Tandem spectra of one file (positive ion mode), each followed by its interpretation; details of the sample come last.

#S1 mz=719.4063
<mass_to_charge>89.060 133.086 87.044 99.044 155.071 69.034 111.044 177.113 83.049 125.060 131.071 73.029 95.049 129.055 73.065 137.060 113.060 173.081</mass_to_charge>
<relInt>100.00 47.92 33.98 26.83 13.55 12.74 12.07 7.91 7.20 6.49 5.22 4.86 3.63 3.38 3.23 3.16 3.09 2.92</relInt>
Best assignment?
Tentative composition C32H63O17+. This ion alone may not settle the call. tR 4.3 min.

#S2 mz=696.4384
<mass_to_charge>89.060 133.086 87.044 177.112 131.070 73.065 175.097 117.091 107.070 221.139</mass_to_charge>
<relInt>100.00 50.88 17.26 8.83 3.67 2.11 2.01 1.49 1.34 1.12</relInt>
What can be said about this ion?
Likely HO-PEG15-OH, OCCOCCOCCOCCOCCOCCOCCOCCOCCOCCOCCOCCOCCOCCOCCO (C30H62O16, [M+NH4]+). Class: Organooxygen compounds. tR 4.3 min.
Structure candidates for C30H62O16 [M+NH4]+, most likely first: 0.89 HO-PEG15-OH, OCCOCCOCCOCCOCCOCCOCCOCCOCCOCCOCCOCCOCCOCCOCCO; 0.11 other

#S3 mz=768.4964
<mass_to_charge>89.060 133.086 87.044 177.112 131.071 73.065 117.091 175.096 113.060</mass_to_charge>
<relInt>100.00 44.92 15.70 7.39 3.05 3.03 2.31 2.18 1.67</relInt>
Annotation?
Ion C34H74NO17+, likely [M+NH4]+ of C34H70O17; structure open. Class: Organooxygen compounds. tR 4.3 min.
Structure candidates for C34H70O17 [M+NH4]+, most likely first: 0.14 CCOCCOCCOCCOCCOCCOCCOCCOCCOCCOCCOCCOCCOCCOCCOCCOCCO (in silico); 0.86 other

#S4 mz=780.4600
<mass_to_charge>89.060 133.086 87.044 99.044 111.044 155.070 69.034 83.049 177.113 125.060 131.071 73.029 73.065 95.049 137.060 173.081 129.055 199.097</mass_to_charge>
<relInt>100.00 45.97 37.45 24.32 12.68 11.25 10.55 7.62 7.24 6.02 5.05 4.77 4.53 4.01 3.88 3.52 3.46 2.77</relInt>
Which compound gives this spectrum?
Fragments with one fitting formula: 133.086 C6H13O3+, 89.060 C4H9O2+, 87.044 C4H7O2+. Formula: undetermined. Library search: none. tR 4.3 min.

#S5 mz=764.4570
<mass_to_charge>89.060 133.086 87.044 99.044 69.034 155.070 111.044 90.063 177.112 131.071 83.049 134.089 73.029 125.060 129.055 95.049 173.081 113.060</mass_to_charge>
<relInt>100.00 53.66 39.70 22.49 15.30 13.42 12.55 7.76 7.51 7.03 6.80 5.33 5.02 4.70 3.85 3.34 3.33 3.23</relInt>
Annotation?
Fragments with one fitting formula: 133.086 C6H13O3+, 89.060 C4H9O2+, 87.044 C4H7O2+. Formula: undetermined. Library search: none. tR 4.4 min.

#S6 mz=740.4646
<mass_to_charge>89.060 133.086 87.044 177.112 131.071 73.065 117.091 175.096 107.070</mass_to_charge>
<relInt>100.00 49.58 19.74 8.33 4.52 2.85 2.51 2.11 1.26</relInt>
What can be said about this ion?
Likely HO-PEG16-OH, OCCOCCOCCOCCOCCOCCOCCOCCOCCOCCOCCOCCOCCOCCOCCOCCO (C32H66O17, [M+NH4]+). Class: Organooxygen compounds. tR 4.4 min.
Structure candidates for C32H66O17 [M+NH4]+, most likely first: 0.84 HO-PEG16-OH, OCCOCCOCCOCCOCCOCCOCCOCCOCCOCCOCCOCCOCCOCCOCCOCCO; 0.16 other

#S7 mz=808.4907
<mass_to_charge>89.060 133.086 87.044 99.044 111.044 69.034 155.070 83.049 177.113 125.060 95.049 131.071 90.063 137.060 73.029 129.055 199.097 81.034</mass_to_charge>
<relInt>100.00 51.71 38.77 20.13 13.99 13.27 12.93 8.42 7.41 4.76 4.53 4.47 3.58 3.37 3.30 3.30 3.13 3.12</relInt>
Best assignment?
Fragments with one fitting formula: 133.086 C6H13O3+, 89.060 C4H9O2+, 87.044 C4H7O2+. Formula: undetermined. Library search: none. tR 4.4 min.

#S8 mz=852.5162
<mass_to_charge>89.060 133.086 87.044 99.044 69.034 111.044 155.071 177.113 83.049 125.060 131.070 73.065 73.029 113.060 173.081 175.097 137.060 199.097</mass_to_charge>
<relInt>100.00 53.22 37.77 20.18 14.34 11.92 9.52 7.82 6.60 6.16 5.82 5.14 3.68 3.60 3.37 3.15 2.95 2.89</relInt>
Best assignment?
Fragments with one fitting formula: 133.086 C6H13O3+, 89.060 C4H9O2+, 87.044 C4H7O2+. Formula: undetermined. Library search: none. tR 4.4 min.

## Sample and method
Sample origin: Mus musculus
Acquired on: Q Exactive
Preparation in this study: Microflow LC on a Q Exactive.
Study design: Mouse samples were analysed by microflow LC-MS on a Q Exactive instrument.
Method: microflow LC, Q Exactive
Study: 07192021 samples QE data
Accession: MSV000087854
